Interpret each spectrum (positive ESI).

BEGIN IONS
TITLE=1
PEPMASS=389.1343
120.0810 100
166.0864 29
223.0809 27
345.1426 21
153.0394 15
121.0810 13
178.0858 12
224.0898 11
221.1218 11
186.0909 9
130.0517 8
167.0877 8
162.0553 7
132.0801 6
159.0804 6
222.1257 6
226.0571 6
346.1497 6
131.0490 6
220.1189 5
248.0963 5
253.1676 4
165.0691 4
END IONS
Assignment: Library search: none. Candidate ion formulas, none certain: C19H21N2O7+ (80% of fragment height). Top candidate: [M+H]+ of C19H20N2O7. Under C19H21N2O7+: assigned ions: 345.1426 C18H21N2O5+, 223.0809 C8H15O7+, 186.0909 C12H12NO+, 178.0858 C10H12NO2+, 166.0864 C9H12NO2+, 165.0691 C13H9+, 162.0553 C9H8NO2+, 159.0804 C11H11O+, 153.0394 C4H9O6+, 132.0801 C9H10N+, 131.0490 C9H7O+, 120.0810 C8H10N+. Elutes at 0.5 min.

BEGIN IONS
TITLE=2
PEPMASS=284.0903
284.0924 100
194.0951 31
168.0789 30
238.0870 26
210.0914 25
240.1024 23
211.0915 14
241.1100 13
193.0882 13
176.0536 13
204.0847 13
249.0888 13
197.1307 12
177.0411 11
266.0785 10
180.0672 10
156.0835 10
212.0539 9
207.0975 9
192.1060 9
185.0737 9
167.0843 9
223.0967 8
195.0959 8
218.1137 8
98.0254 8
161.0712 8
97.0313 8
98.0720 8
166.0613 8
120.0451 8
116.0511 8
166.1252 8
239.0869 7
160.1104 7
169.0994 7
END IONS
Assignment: Tentative composition C16H14NO4+. This scan alone may not settle the call. Elutes at 0.7 min.

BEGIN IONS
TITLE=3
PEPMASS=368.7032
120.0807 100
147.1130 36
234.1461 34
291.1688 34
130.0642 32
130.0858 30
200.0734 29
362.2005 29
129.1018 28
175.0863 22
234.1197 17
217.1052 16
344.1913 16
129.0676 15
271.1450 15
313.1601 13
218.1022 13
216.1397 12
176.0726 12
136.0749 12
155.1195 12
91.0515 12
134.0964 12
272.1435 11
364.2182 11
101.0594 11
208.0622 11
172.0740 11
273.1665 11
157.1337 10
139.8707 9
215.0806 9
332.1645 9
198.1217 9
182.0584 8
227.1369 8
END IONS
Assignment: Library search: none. No formula scored well. Fragments with one fitting formula: 157.1337 C8H17N2O+, 147.1130 C6H15N2O2+, 134.0964 C9H12N+, 130.0642 C9H8N+, 120.0807 C8H10N+. Elutes at 2.6 min.

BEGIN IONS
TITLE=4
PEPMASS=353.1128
162.0544 100 C9H8NO2+ loss of C10H9NO3
208.0569 21
167.0184 12
104.0546 9
120.0806 9 C8H10N+
110.0733 9
132.0446 9 C8H6NO+
206.0618 8
291.1142 8
292.1617 8
294.0959 8
239.1159 8
132.0676 8
239.0128 8
86.0988 7
134.1013 7
251.1158 7
115.0618 7
220.0178 7
222.1181 7
161.0471 7
187.1117 7
190.1031 7
246.1173 6
134.0599 6 C8H8NO+
159.0569 6
275.0697 6 C18H11O3+ loss of CH6N2O2
213.0816 6
203.0251 6
340.2675 6
185.0719 6
259.1231 6
241.0420 6
304.2154 6
159.1161 5
176.0679 5
END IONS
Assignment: Tentative composition C19H17N2O5+. (p = 0.67). Elutes at 2.7 min.

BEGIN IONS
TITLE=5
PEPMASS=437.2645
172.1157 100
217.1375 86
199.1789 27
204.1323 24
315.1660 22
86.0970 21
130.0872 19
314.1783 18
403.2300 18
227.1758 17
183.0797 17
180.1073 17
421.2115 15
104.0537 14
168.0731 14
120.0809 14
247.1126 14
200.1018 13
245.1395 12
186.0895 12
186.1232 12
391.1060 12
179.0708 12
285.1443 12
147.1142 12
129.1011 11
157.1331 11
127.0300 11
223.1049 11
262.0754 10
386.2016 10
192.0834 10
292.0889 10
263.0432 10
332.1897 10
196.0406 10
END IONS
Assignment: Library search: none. No formula scored well. Fragments with one fitting formula: 120.0809 C8H10N+, 86.0970 C5H12N+. Elutes at 3.0 min.

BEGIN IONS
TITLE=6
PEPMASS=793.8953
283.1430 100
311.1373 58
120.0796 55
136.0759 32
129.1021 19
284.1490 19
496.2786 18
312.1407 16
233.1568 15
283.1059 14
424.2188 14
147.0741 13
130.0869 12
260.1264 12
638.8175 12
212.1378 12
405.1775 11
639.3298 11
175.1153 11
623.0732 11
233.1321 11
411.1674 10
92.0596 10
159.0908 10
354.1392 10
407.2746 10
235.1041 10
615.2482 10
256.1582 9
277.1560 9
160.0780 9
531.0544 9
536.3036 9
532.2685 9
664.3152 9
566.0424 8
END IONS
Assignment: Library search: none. No formula scored well. Fragments with one fitting formula: 159.0908 C10H11N2+, 136.0759 C8H10NO+, 130.0869 C6H12NO2+, 129.1021 C6H13N2O+. Elutes at 3.6 min.

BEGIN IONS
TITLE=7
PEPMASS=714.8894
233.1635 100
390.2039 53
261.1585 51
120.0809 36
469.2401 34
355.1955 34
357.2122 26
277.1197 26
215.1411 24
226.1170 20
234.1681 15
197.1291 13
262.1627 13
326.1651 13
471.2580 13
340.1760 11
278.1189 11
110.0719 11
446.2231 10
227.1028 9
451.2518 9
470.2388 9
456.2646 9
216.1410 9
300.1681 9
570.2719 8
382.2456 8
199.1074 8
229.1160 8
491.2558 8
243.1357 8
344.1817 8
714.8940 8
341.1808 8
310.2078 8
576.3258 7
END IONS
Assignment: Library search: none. No formula scored well. Fragments with one fitting formula: 120.0809 C8H10N+. Elutes at 3.6 min.

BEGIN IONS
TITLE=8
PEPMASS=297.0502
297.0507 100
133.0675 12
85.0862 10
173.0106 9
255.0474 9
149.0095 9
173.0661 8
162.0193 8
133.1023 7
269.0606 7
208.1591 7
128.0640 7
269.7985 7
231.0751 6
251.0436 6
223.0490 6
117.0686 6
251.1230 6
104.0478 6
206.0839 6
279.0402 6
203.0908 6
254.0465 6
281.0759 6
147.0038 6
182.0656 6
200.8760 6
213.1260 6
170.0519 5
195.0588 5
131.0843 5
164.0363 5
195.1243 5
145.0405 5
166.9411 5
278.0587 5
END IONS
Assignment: Tentative composition C15H9N2O5+. This scan alone may not settle the call. Elutes at 3.9 min.

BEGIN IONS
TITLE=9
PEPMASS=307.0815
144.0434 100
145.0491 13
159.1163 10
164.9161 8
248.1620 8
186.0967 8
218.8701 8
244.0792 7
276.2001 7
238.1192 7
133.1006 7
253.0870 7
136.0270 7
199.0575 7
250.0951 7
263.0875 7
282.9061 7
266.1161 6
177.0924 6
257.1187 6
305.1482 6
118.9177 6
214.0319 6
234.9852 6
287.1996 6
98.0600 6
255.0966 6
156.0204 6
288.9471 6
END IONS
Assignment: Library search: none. Candidate ion formulas, none certain: C12H17N2NaO4P+ (49% of fragment height). Fragments with one fitting formula: 133.1006 C10H13+, 98.0600 C5H8NO+. Elutes at 4.3 min.

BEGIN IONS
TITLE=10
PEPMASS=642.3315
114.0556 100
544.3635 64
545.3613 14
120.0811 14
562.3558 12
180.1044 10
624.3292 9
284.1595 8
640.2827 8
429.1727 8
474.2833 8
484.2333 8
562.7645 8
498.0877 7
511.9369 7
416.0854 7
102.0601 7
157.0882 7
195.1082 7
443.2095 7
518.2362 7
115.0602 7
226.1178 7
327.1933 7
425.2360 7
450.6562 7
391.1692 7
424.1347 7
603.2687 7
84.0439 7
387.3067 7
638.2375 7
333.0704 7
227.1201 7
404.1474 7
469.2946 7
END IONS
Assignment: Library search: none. No formula scored well. Fragments with one fitting formula: 120.0811 C8H10N+, 114.0556 C5H8NO2+, 84.0439 C4H6NO+. Elutes at 4.4 min.

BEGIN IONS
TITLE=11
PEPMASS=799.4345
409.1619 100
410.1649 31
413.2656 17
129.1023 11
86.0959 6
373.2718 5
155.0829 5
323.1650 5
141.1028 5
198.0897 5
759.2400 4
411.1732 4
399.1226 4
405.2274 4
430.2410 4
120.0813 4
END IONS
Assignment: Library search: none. No formula scored well. Fragments with one fitting formula: 129.1023 C6H13N2O+, 86.0959 C5H12N+. Elutes at 5.5 min.

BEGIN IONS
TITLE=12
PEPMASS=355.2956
337.2845 100 C20H37N2O2+ loss of H2O
307.2731 97 C19H35N2O+ loss of CH4O2
338.2874 22
308.2775 18
277.2649 16 C18H33N2+ loss of C2H6O3
320.2747 14
291.2784 10 C19H35N2+ loss of CH2O2 + H2O
319.2765 8
187.1523 6
179.1478 6
131.0003 5
147.1152 5
END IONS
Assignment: Likely formula C20H38N2O3 ([M+H]+, ion C20H39N2O3+). (p = 0.89). Elutes at 5.6 min.

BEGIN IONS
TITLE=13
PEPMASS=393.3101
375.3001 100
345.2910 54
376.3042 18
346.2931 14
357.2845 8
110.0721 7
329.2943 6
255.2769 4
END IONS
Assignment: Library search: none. Candidate ion formulas, none certain: C23H41N2O3+ (59% of fragment height). Top candidate: [M+H]+ of C23H40N2O3. Under C23H41N2O3+: assigned ions: 375.3001 C23H39N2O2+, 345.2910 C22H37N2O+, 329.2943 C22H37N2+. Losses from the precursor: H2O to 375.3001. Elutes at 5.8 min.

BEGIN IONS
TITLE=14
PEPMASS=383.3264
365.3164 100 C22H41N2O2+ loss of H2O
335.3044 64 C21H39N2O+ loss of CH4O2
366.3191 18
347.3071 13
336.3029 11
319.3098 10 C21H39N2+ loss of CH2O2 + H2O
305.2957 6 C20H37N2+ loss of C2H6O3
207.1833 4
END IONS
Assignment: Likely formula C22H42N2O3 ([M+H]+, ion C22H43N2O3+). (p = 0.87). Elutes at 6.1 min.

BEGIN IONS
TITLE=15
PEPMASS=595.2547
551.2654 100 C33H35N4O4+ loss of CO2
552.2668 35
553.2752 14
477.2344 8
595.2535 6 C34H35N4O6+ precursor
477.2669 6
366.2705 5
325.8813 5
303.9937 5
478.2766 4
549.2446 4
360.0402 4
158.1022 4
248.9447 4
138.9024 4
330.7974 4
END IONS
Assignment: Tentative composition C34H35N4O6+. (p = 0.52). Elutes at 7.2 min.
Structure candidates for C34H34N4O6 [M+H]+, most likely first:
- C=Cc1c(C)c2cc3nc(c(CC(=O)O)c4nc(cc5[nH]c(cc1[nH]2)c(C)c5CC)C(C)=C4C(=O)O)C(CCC(=O)O)=C3C: 23%
- other: 77%

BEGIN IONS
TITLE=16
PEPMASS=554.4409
340.3208 100 C21H42NO2+
283.2615 36 C18H35O2+
554.4420 21 C32H60NO6+ precursor
341.3251 19
366.3315 8
284.2678 6
123.1181 6
102.0996 4
END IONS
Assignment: The ion is C32H60NO6+. This scan alone may not settle the call. (p = 0.94). Elutes at 7.5 min.

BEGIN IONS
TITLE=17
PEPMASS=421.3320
123.0435 100 C7H7O2+
389.3007 24
390.3135 15 C25H42O3+•
361.3131 9
137.0576 8
95.0482 8 C6H7O+
149.0578 8
161.1314 7 C12H17+
85.1028 6
93.0683 6
382.7065 6
226.8542 6
204.0180 6
116.0699 5
203.1399 5
121.0641 5 C8H9O+
275.7759 5
314.2626 5
111.0491 5
391.0411 5
139.0490 4
179.1743 4
211.0666 4
213.9398 4
227.9986 4
139.0221 4
150.0579 4
207.8691 4
151.0719 4
345.0633 4
401.1541 4
320.3040 4
402.7024 4
109.1001 4 C8H13+
199.0442 4
337.1344 4
END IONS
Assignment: Tentative composition C26H45O4+. (p = 0.52). Elutes at 8.4 min.

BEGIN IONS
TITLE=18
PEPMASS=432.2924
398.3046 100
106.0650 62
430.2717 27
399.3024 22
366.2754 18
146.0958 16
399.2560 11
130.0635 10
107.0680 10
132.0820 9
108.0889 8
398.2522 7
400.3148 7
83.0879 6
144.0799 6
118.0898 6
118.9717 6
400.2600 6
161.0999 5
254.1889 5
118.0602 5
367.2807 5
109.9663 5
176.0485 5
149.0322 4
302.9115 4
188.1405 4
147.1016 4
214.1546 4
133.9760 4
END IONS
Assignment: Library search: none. Candidate ion formulas, none certain: C26H42NO2S+ (43% of fragment height). Losses from the precursor: H2S to 398.3046. Fragments with one fitting formula: 146.0958 C10H12N+, 144.0799 C10H10N+, 106.0650 C7H8N+. Elutes at 8.9 min.

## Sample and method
Source: Mus musculus
MS platform: impact
Extract: methanol-water (1:1)
Method: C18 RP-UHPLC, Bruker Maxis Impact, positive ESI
Material: caecum tissue
Health: healthy
Dataset: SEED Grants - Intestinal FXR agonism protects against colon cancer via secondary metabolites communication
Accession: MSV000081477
